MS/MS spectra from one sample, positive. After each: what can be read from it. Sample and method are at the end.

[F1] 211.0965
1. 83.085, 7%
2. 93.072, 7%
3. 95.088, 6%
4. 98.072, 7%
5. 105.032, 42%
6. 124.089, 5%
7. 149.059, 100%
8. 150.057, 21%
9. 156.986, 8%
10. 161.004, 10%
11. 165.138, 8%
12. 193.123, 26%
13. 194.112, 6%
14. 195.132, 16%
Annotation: Likely 2-(2-Hydroxyethoxy)ethyl benzoate, O=C(OCCOCCO)c1ccccc1 (C11H14O4, [M+H]+). Likely class: Benzene and substituted derivatives. This scan alone may not settle the call. (p = 0.77). RT = 314 s.
Chance of each structure for C11H14O4 [M+H]+: 2-(2-Hydroxyethoxy)ethyl benzoate, O=C(OCCOCCO)c1ccccc1 (77%) | none of these (23%)

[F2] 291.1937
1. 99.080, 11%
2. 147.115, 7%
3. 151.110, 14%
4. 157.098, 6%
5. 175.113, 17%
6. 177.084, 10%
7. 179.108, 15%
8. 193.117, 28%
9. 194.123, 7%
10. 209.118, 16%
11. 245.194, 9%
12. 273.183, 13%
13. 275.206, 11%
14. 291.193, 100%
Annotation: Tentative composition C18H27O3+. RT = 318 s

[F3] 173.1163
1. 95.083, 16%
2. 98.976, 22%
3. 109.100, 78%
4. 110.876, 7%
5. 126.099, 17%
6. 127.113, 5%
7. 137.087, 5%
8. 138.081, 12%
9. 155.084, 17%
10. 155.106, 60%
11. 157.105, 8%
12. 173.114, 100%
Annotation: Formula candidates: C9H17O3+, score 0.95. Top candidate: [M+H]+ of C9H16O3. Assuming C9H17O3+: fragment formulas: 155.106 C9H15O2+, 127.113 C8H15O+, 109.100 C8H13+. Precursor loses H2O to 155.106, CH2O2 + H2O to 109.100. RT = 321 s

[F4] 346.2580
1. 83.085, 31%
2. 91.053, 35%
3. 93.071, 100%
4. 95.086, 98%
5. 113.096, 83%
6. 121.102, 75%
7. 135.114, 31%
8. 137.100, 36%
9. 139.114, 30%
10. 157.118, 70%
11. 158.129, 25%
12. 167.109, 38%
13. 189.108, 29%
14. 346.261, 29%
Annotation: Fragments: 121.102 C9H13+, 113.096 C7H13O+, 95.086 C7H11+, 93.071 C7H9+. Tentative composition C18H36NO5+. (p = 0.57). RT = 321 s

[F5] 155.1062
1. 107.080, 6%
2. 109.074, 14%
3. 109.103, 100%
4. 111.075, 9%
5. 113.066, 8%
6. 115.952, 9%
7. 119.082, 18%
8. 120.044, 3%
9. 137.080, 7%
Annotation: Ion formula C9H15O2+; adduct and structure open. This scan alone may not settle the call. RT = 323 s

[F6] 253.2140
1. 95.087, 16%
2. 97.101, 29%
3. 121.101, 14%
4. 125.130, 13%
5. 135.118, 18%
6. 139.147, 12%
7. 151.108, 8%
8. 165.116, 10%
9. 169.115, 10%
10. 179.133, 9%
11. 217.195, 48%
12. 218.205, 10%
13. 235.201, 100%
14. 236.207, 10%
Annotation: Ion formula C16H29O2+; adduct and structure open. This scan alone may not settle the call. (p = 0.98). RT = 330 s

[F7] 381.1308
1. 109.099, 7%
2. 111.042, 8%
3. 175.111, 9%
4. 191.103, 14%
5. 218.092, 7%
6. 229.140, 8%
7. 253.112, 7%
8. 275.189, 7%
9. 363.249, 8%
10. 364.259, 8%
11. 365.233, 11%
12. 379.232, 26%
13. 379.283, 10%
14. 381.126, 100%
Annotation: No annotation. RT = 331 s

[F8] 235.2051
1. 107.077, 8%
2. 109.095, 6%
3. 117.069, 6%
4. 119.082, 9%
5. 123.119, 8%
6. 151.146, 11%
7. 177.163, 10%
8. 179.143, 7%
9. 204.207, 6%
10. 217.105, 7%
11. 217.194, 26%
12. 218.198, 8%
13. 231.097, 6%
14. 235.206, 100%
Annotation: Fragment formulas: 217.194 C16H25+, 179.143 C12H19O+, 177.163 C13H21+, 117.069 C9H9+. Ion formula C16H27O+; adduct and structure open. RT = 332 s

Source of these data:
Source: Homo sapiens
Acquired on: maXis
Sample: clinical group: deceased; method: reverse phase C18, positive ESI, maXis II; extract: 80% methanol; treatment: decomposition of donor body outdoors; material: skin swab
Project: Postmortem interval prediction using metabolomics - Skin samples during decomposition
